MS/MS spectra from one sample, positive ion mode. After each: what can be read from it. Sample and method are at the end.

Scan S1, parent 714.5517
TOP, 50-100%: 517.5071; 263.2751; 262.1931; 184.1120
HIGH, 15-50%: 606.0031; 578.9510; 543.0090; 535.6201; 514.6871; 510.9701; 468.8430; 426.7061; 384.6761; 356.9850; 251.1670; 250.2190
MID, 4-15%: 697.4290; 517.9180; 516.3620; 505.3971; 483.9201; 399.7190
Best ion formula, uncertain: C40H76NO9+. tR 1237 s.

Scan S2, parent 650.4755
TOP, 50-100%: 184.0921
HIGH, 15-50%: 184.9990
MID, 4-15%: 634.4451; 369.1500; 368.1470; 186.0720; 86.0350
Best ion formula, uncertain: C34H69NO8P+. A better scan would help confirm this. Much of the strong signal is not assigned to this ion. tR 1234 s.

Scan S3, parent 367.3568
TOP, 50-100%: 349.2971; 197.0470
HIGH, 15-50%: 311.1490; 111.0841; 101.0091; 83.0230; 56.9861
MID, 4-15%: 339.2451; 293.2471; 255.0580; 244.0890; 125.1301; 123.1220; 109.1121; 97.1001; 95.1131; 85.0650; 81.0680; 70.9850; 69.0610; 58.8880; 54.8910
Best ion formula, uncertain: C24H47O2+. Much of the strong signal is not assigned to this ion. tR 1239 s.

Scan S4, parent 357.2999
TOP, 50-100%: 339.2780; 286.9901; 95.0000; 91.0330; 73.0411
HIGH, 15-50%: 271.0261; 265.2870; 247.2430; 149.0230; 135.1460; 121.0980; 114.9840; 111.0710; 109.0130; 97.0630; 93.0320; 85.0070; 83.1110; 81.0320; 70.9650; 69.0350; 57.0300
Best ion formula, uncertain: C21H41O4+. Much of the strong signal is not assigned to this ion. tR 1235 s.

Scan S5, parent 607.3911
TOP, 50-100%: 551.4031; 495.3160; 439.2401 [C27H36O3P+ (loss of C11H20O)]
HIGH, 15-50%: 383.1931
MID, 4-15%: 165.0571
C38H56O4P+; most likely C38H55O4P as [M+H]+. No structure assigned. A better scan would help confirm this. tR 1238 s.
Ranked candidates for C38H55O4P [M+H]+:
  CC(C)(C)c1ccc(OP(=O)(Oc2ccc(C(C)(C)C)cc2C(C)(C)C)Oc2ccc(C(C)(C)C)cc2C(C)(C)C)cc1 (in silico), p=0.11
  (2-tert-butylphenyl) bis(2,4-ditert-butylphenyl) phosphate, CC(C)(C)c1ccc(OP(=O)(Oc2ccccc2C(C)(C)C)Oc2ccc(C(C)(C)C)cc2C(C)(C)C)c(C(C)(C)C)c1, p=0.03
  none of these, p=0.86

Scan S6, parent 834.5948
TOP, 50-100%: 492.4980; 264.2801; 236.2200; 184.0441 [C4H10NO7+]
HIGH, 15-50%: 474.4480; 282.1900 [C12H28NO6+]
MID, 4-15%: 816.6691; 462.3940 [C29H52NO3+]; 254.1971; 252.1660; 224.2511; 86.0800
Probably Hex2Cer 32:1;O2, C44H83NO13, as [M+H]+. A better scan would help confirm this. tR 1234 s.

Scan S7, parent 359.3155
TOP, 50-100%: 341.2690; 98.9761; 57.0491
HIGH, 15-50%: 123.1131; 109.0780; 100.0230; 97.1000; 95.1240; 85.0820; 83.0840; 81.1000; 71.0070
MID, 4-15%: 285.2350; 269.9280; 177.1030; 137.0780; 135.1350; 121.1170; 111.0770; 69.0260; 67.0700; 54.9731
The ion is C21H43O4+. A better scan would help confirm this. Much of the strong signal is not assigned to this ion. tR 1234 s.

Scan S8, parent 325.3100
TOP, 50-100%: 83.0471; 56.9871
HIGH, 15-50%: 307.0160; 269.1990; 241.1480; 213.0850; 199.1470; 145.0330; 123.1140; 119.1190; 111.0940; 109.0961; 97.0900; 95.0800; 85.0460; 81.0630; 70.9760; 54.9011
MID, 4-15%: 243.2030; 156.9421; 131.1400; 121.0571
Best ion formula, uncertain: C21H41O2+. This ion alone may not settle the call. tR 1234 s.

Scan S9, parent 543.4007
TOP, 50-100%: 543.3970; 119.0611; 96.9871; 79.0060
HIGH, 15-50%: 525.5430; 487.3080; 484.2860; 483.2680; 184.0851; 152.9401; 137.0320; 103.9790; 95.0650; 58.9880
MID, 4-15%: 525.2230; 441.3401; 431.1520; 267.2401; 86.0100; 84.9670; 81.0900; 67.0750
No formula scored well. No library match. tR 1235 s.

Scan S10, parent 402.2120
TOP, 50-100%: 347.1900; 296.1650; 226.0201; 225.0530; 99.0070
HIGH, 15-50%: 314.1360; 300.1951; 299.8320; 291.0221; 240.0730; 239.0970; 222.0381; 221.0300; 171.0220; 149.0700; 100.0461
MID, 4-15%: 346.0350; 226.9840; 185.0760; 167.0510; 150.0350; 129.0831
Reads as siloxane background ion. A better scan would help confirm this. tR 1238 s.

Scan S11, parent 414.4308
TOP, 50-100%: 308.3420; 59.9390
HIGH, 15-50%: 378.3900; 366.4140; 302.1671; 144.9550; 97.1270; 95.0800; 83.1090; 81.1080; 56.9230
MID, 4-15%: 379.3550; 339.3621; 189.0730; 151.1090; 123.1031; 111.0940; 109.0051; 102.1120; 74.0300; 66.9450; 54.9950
Best ion formula, uncertain: C26H56NO2+. Much of the strong signal is not assigned to this ion. tR 1234 s.

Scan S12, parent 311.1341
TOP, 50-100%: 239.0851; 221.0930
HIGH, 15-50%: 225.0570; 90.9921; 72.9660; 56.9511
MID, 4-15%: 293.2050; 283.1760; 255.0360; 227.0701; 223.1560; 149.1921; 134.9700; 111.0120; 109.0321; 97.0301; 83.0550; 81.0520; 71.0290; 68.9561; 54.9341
Reads as siloxane background ion. A better scan would help confirm this. tR 1239 s.

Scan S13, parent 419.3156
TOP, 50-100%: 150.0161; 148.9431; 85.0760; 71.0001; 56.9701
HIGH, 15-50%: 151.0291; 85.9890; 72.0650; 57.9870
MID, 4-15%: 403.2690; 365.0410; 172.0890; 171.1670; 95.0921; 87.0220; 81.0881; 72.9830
The ion is C26H43O4+. A better scan would help confirm this. Much of the strong signal is not assigned to this ion. tR 1238 s.

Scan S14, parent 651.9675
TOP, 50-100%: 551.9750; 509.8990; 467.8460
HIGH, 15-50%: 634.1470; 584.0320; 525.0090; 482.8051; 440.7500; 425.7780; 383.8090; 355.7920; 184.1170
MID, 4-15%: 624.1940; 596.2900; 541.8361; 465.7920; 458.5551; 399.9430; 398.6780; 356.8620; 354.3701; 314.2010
Reads as inorganic or metal-containing ion. tR 1235 s.

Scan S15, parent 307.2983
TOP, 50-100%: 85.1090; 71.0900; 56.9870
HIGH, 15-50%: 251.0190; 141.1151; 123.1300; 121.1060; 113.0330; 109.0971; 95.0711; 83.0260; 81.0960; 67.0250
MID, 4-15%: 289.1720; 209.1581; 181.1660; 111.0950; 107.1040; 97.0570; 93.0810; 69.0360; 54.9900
No formula scored well. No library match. tR 1235 s.

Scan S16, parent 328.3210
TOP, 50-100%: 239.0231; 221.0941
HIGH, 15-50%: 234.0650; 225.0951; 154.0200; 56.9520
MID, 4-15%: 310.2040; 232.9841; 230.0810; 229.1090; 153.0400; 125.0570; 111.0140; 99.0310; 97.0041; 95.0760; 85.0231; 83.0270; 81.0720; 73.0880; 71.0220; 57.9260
Best ion formula, uncertain: C20H42NO2+. tR 1236 s.

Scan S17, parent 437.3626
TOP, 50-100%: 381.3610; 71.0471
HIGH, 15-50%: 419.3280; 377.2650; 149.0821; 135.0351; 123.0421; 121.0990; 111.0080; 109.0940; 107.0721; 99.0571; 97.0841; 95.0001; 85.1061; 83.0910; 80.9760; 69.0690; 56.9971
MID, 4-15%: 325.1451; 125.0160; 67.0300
No formula scored well. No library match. tR 1235 s.

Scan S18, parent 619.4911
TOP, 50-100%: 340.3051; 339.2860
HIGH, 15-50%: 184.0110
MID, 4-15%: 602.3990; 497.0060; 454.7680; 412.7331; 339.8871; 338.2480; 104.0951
Best ion formula, uncertain: C36H68NaO6+. A better scan would help confirm this. Much of the strong signal is not assigned to this ion. tR 1239 s.

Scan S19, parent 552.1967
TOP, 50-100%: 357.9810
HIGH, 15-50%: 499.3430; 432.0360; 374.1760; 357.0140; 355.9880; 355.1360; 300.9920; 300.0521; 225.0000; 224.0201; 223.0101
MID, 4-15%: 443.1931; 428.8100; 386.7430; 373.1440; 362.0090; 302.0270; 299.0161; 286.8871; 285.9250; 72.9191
Reads as siloxane background ion. A better scan would help confirm this. tR 1237 s.

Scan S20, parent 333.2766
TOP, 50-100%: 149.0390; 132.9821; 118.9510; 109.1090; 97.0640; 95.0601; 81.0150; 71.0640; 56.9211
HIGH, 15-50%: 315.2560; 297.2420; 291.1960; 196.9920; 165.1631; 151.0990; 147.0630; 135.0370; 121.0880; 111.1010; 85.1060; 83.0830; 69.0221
Best ion formula, uncertain: C20H38NaO2+. This ion alone may not settle the call. Much of the strong signal is not assigned to this ion. tR 1234 s.

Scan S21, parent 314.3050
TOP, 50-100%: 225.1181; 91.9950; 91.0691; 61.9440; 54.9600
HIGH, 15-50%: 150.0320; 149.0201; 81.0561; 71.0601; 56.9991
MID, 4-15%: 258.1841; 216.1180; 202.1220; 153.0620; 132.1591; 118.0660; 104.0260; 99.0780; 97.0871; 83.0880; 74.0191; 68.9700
Best ion formula, uncertain: C19H40NO2+. A better scan would help confirm this. Much of the strong signal is not assigned to this ion. tR 1239 s.

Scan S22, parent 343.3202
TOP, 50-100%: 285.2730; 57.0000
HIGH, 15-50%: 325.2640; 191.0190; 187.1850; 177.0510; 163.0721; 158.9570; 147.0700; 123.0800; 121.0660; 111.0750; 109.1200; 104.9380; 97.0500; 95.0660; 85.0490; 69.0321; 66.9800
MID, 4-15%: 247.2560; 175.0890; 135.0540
No formula scored well. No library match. tR 1234 s.

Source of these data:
Organism: Homo sapiens
Acquired on: Orbitrap Eclipse
Method: MS/MS in quadrupole linear ion trap
Material: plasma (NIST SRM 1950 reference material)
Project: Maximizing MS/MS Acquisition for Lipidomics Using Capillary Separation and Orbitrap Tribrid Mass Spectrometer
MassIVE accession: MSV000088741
